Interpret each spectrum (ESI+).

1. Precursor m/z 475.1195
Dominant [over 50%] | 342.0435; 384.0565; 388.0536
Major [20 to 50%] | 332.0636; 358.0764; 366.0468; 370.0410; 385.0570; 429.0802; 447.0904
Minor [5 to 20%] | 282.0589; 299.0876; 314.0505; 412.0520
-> Precursor loses C2H4 to 447.0904, C2H6O to 429.0802, C3H9NO2 to 384.0565, C6H8O6 to 299.0876. No formula scored well. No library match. Retention time: 1.9 min.

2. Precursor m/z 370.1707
Dominant [over 50%] | 131.0709 [C6H11O3+]; 145.0862 [C7H13O3+]
Minor [5 to 20%] | 127.0794; 146.0930; 157.0699; 166.0785; 167.0615; 179.0654; 188.0733; 191.0939 [C8H15O5+]; 203.0639; 210.0648; 237.0641; 247.0560
-> Best ion formula, uncertain: C14H28NO10+. Retention time: 1.9 min.

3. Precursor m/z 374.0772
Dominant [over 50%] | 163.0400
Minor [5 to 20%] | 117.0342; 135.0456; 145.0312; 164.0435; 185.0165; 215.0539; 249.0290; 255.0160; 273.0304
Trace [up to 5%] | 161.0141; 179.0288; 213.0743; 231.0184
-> No formula scored well. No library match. Retention time: 2.1 min.

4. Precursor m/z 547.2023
Dominant [over 50%] | 385.1487 [C16H26NaO9+]; 547.2011 [C22H36NaO14+ precursor]
Major [20 to 50%] | 383.1305; 386.1525
Minor [5 to 20%] | 207.0692; 367.1394 [C16H24NaO8+]
Trace [up to 5%] | 185.0424; 221.0793; 384.1330; 545.1863
-> Best ion formula, uncertain: C22H36NaO14+. Retention time: 3.3 min.

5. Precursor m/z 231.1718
Dominant [over 50%] | 84.0457 [C4H6NO+]; 214.1443 [C11H20NO3+]
Major [20 to 50%] | 102.1303; 130.0504 [C5H8NO3+]
Minor [5 to 20%] | 85.1030; 102.0551 [C4H8NO2+]; 103.1335; 131.0546; 147.0473; 175.0417; 214.1013; 215.1477
-> Tentatively 2-amino-5-(hexylamino)-5-oxopentanoic acid, CCCCCCNC(=O)CCC(N)C(=O)O (C11H22N2O3, [M+H]+). Likely class: Carboxylic acids and derivatives. Retention time: 3.4 min.
Ranked candidates for C11H22N2O3 [M+H]+: 2-amino-5-(hexylamino)-5-oxopentanoic acid, CCCCCCNC(=O)CCC(N)C(=O)O: 54% | other: 46%

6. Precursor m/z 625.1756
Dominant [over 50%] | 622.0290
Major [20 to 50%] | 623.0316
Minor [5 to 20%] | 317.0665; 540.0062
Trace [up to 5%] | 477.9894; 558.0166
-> The ion is C28H33O16+. Some main peaks are unassigned, so the spectrum may be mixed. Retention time: 3.5 min.

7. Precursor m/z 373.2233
Dominant [over 50%] | 109.1023 [C8H13+]; 135.1181 [C10H15+]; 193.1599 [C13H21O+]; 211.1704 [C13H23O2+]
Major [20 to 50%] | 137.0962 [C9H13O+]; 151.1132 [C10H15O+]; 151.1487 [C11H19+]; 175.1500 [C13H19+]
Minor [5 to 20%] | 95.0870 [C7H11+]; 119.0858 [C9H11+]; 123.0816 [C8H11O+]; 123.1172 [C9H15+]; 133.1030 [C10H13+]; 149.1333 [C11H17+]
-> C19H33O7+; most likely C19H32O7 as [M+H]+. No structure assigned. Likely class: Fatty Acyls. Retention time: 4.1 min.
Ranked candidates for C19H32O7 [M+H]+: CC1=CC(=O)CC(C)(C)C1CCC(C)OC1OC(CO)C(O)C(O)C1O: 12% | other: 88%

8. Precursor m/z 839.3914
Dominant [over 50%] | 299.2017 [C20H27O2+]
Major [20 to 50%] | 145.0505 [C6H9O4+]; 163.0612 [C6H11O5+]; 187.1489 [C14H19+]; 203.1807 [C15H23+]; 253.1960 [C19H25+]; 281.1911 [C20H25O+]; 300.2047; 317.2124 [C20H29O3+]; 461.2556 [C26H37O7+]
Minor [5 to 20%] | 159.1173 [C12H15+]; 177.1283 [C12H17O+]; 271.2065 [C19H27O+]; 443.2435 [C26H35O6+]
-> C38H63O20+; most likely C38H62O20 as [M+H]+. No structure assigned. Likely class: Prenol lipids. Retention time: 4.2 min.

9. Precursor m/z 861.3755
Dominant [over 50%] | 861.3733 [C38H62NaO20+ precursor]
Minor [5 to 20%] | 299.2064; 363.0952 [C14H19O11+]; 439.1700; 521.2734 [C26H42NaO9+]; 699.3086; 859.3552
Trace [up to 5%] | 159.1189 [C12H15+]; 439.6736; 517.2338 [C24H37O12+]; 519.2549; 522.2787; 700.3348; 831.3077
-> C38H62NaO20+; most likely C38H62O20 as [M+Na]+. No structure assigned. Another ion of the same compound would help confirm this. Retention time: 4.2 min.

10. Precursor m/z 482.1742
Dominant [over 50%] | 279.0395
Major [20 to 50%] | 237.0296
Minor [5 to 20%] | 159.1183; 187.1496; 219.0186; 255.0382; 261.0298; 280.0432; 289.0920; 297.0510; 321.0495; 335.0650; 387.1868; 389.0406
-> Small ions: 159.1183 C12H15+. No formula scored well. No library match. Retention time: 4.3 min.

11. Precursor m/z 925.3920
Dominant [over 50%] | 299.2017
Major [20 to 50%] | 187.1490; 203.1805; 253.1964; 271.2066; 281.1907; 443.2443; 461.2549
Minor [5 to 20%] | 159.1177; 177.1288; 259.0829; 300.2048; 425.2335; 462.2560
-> Small ions: 159.1177 C12H15+. No formula scored well. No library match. Retention time: 4.3 min.

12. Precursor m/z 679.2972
Dominant [over 50%] | 337.1199 [C19H17N2O4+]; 490.1987 [C27H28N3O6+]
Major [20 to 50%] | 166.0867 [C9H12NO2+]; 204.0673 [C11H10NO3+]; 325.1180; 462.2047 [C26H28N3O5+]; 464.2205 [C26H30N3O5+]; 491.2025; 522.2274 [C28H32N3O7+]; 647.2657
Minor [5 to 20%] | 299.1384; 315.1377 [C17H19N2O4+]; 523.2295; 648.2750
-> Tentatively Hv-NCC-1, COC(=O)C1C(=O)c2c([nH]c(Cc3[nH]c(C=O)c(C)c3CCO)c2C)C1c1[nH]c(CC2NC(=O)C(C(O)CO)=C2C)c(C)c1CCC(=O)O (C35H42N4O10, [M+H]+). Likely class: Tetrapyrroles and derivatives. Retention time: 4.4 min.
Ranked candidates for C35H42N4O10 [M+H]+: Hv-NCC-1, COC(=O)C1C(=O)c2c([nH]c(Cc3[nH]c(C=O)c(C)c3CCO)c2C)C1c1[nH]c(CC2NC(=O)C(C(O)CO)=C2C)c(C)c1CCC(=O)O: 67% | other: 33%

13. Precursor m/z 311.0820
Dominant [over 50%] | 156.0780 [C6H10N3O2+ from *Nc1cc(OC)nc(OC)n1]
Major [20 to 50%] | 108.0458 [C6H6NO+]; 156.0129 [C6H6NO2S+ from *S(=O)(=O)c1ccc(N)cc1]
Minor [5 to 20%] | 92.0511 [C6H6N+ from *c1ccc(N)cc1]; 154.0617 [C6H8N3O2+ from *Nc1cc(OC)nc(OC)n1]; 155.0694; 157.0813; 173.0601; 218.0237 [C6H8N3O4S+ from *S(=O)(=O)Nc1cc(OC)nc(OC)n1]; 230.0814; 245.1040 [C12H13N4O2+]; 311.0810 [C12H15N4O4S+ precursor]
Trace [up to 5%] | 110.0619; 127.0515 [C5H7N2O2+]
-> [M+H]+ of C12H14N4O4S, probably Sulfadimethoxine, COc1cc(NS(=O)(=O)c2ccc(N)cc2)nc(OC)n1. Likely class: Benzene and substituted derivatives. Retention time: 4.4 min.
Ranked candidates for C12H14N4O4S [M+H]+: Sulfadimethoxine, COc1cc(NS(=O)(=O)c2ccc(N)cc2)nc(OC)n1: 79% | sulphamoprine, COc1cc(OC)nc(NS(=O)(=O)c2ccc(N)cc2)n1: 9% | Sulfadoxine, COc1ncnc(NS(=O)(=O)c2ccc(N)cc2)c1OC: 5% | other: 7%

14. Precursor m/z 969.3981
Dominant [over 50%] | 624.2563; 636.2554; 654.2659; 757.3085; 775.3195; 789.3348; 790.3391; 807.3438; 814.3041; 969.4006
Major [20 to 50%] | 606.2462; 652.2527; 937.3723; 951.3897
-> Precursor loses H2O to 951.3897, CH4O to 937.3723, C6H10O5 to 807.3438, C6H12O6 to 789.3348. No formula scored well. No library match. Retention time: 4.4 min.

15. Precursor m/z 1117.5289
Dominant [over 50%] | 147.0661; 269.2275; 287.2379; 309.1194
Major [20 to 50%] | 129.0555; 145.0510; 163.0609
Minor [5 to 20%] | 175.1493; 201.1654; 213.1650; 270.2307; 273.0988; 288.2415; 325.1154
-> No formula scored well. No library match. Retention time: 4.4 min.

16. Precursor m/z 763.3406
Dominant [over 50%] | 299.2015 [C20H27O2+]
Major [20 to 50%] | 105.0193 [C3H5O4+]; 127.0406 [C6H7O3+]; 145.0503 [C6H9O4+]; 147.1183 [C11H15+]; 159.1171 [C12H15+]; 177.1284 [C12H17O+]; 187.1497 [C14H19+]; 203.1805 [C15H23+]; 231.0511 [C9H11O7+]; 249.0613 [C9H13O8+]; 281.1905 [C20H25O+]; 300.2063; 317.2120 [C20H29O3+]
-> C35H55O18+; most likely C35H54O18 as [M+H]+. No structure assigned. Retention time: 4.5 min.

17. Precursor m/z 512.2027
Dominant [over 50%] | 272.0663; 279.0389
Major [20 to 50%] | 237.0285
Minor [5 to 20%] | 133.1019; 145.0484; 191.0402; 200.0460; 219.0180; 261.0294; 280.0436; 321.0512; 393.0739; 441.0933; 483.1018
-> Small ions: 133.1019 C10H13+. No formula scored well. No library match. Retention time: 4.6 min.

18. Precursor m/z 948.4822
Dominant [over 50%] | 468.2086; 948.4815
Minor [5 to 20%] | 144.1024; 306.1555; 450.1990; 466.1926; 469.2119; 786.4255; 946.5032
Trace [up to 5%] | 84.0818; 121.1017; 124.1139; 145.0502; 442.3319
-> Small ions: 124.1139 C8H14N+, 121.1017 C9H13+, 84.0818 C5H10N+. No formula scored well. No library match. Retention time: 4.6 min.

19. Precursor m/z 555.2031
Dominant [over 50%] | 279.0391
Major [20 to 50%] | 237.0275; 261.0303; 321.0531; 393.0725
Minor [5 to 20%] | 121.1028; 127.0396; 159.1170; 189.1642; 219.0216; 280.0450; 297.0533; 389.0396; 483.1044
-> Small ions: 121.1028 C9H13+. No formula scored well. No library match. Retention time: 4.6 min.

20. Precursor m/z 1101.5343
Dominant [over 50%] | 147.0663 [C6H11O4+]; 269.2274 [C20H29+]; 287.2379 [C20H31O+]
Major [20 to 50%] | 129.0561 [C6H9O3+]; 270.2313; 293.1242 [C12H21O8+]; 309.1191 [C12H21O9+]
Minor [5 to 20%] | 147.1181 [C11H15+]; 175.1501 [C13H19+]; 213.1652 [C16H21+]; 239.0921 [C12H15O5+]; 273.0984 [C12H17O7+]; 275.1147 [C12H19O7+]; 415.2857 [C26H39O4+]
-> Tentatively C=CC(C)(CCC=C(CO)CCC=C(C)CCC=C(C)COC1OC(COC2OC(C)C(O)C(O)C2O)C(OC2OC(C)C(O)C(O)C2O)C(O)C1O)OC1OC(CO)C(OC2OC(CO)C(O)C(O)C2O)C(O)C1O or a related isomer (C50H84O26, [M+H]+). Likely class: Prenol lipids. Retention time: 4.6 min.
Ranked candidates for C50H84O26 [M+H]+: C=CC(C)(CCC=C(CO)CCC=C(C)CCC=C(C)COC1OC(COC2OC(C)C(O)C(O)C2O)C(OC2OC(C)C(O)C(O)C2O)C(O)C1O)OC1OC(CO)C(OC2OC(CO)C(O)C(O)C2O)C(O)C1O: 8% | C=CC(C)(CCC=C(C)CCC=C(C)C(O)CC=C(C)COC1OC(COC2OC(C)C(O)C(O)C2O)C(OC2OC(C)C(O)C(O)C2O)C(O)C1O)OC1OC(CO)C(O)C(O)C1OC1OC(CO)C(O)C(O)C1O: 6% | Capsianoside III, C=CC(C)(CCC=C(C)CCC=C(C)CCC=C(C)COC1OC(CO)C(O)C(O)C1OC1OC(COC2OC(C)C(O)C(O)C2O)C(O)C(O)C1O)OC1OC(CO)C(O)C(O)C1OC1OC(CO)C(O)C(O)C1O: 3% | other: 83%

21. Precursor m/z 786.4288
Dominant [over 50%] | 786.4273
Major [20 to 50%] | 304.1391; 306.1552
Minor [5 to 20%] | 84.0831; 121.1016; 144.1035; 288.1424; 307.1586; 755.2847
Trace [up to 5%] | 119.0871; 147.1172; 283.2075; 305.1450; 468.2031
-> Small ions: 147.1172 C11H15+, 144.1035 C7H14NO2+, 121.1016 C9H13+, 119.0871 C9H11+. No formula scored well. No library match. Retention time: 4.7 min.

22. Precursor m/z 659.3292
Dominant [over 50%] | 159.1178 [C12H15+]; 259.0820 [C11H15O7+]; 281.1912 [C20H25O+]; 299.2019 [C20H27O2+]
Major [20 to 50%] | 133.1029 [C10H13+]; 145.1019 [C11H13+]; 147.1168 [C11H15+]; 177.1285 [C12H17O+]; 185.1339 [C14H17+]; 253.1958 [C19H25+]; 271.2079 [C19H27O+]; 300.2049; 443.2464; 461.2572 [C26H37O7+]
-> Best ion formula, uncertain: C32H51O14+. Retention time: 4.7 min.

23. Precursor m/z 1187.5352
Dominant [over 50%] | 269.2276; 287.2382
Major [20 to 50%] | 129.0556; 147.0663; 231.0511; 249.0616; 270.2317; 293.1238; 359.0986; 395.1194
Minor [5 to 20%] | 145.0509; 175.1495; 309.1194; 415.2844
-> No formula scored well. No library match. Retention time: 4.7 min.

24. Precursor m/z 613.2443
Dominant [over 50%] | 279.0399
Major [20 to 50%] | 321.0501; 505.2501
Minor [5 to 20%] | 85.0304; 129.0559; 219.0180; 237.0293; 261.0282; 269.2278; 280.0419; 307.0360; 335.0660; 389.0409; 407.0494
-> Small ions: 129.0559 C6H9O3+. No formula scored well. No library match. Retention time: 4.7 min.

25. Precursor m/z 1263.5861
Dominant [over 50%] | 147.0664 [C6H11O4+]; 163.0612 [C6H11O5+]; 309.1196 [C12H21O9+]; 325.1145 [C12H21O10+]
Major [20 to 50%] | 129.0558 [C6H9O3+]; 145.0509 [C6H9O4+]; 271.2428 [C20H31+]; 273.0986 [C12H17O7+]
Minor [5 to 20%] | 85.0301; 127.0399 [C6H7O3+]; 255.0886 [C12H15O6+]; 310.1229; 326.1177; 471.1720 [C18H31O14+]
-> Tentatively C=CC(C)(CCC=C(C)CCC=C(C)CCC=C(C)COC1OC(COC2OC(C)C(O)C(O)C2O)C(O)C(O)C1OC1OC(CO)C(O)C(O)C1O)OC1OC(CO)C(OC2OC(CO)C(O)C(O)C2O)C(O)C1OC1OC(CO)C(O)C(O)C1O or a related isomer (C56H94O31, [M+H]+). Likely class: Prenol lipids. Retention time: 4.7 min.

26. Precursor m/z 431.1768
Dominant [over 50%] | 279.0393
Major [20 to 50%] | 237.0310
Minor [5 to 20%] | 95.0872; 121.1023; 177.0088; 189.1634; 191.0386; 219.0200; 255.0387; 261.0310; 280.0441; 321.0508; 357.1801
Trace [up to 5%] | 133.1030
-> Small ions: 121.1023 C9H13+, 95.0872 C7H11+. No formula scored well. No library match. Retention time: 4.8 min.

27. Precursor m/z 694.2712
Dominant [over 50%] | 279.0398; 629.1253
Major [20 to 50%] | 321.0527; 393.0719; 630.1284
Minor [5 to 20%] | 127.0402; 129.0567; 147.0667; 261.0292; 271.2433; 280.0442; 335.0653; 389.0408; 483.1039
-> Small ions: 127.0402 C6H7O3+. No formula scored well. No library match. Retention time: 4.8 min.

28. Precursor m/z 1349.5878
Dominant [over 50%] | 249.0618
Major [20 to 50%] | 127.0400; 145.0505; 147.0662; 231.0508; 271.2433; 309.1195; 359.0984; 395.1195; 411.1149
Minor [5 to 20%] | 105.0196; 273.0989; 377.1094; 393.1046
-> Small ions: 105.0196 C3H5O4+. No formula scored well. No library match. Retention time: 4.8 min.

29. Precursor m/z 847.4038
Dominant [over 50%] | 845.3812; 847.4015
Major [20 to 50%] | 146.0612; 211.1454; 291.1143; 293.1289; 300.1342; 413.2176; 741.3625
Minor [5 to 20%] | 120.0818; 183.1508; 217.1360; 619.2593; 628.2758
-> Small ions: 120.0818 C8H10N+. No formula scored well. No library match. Retention time: 4.8 min.

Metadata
Source given for the study: food metagenome
MS platform: maXis
Food type: Pepper_sweet_red_raw
Method: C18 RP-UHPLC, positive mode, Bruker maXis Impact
Extract: ethanol
Material: bell pepper, orange
Setting: food
Study: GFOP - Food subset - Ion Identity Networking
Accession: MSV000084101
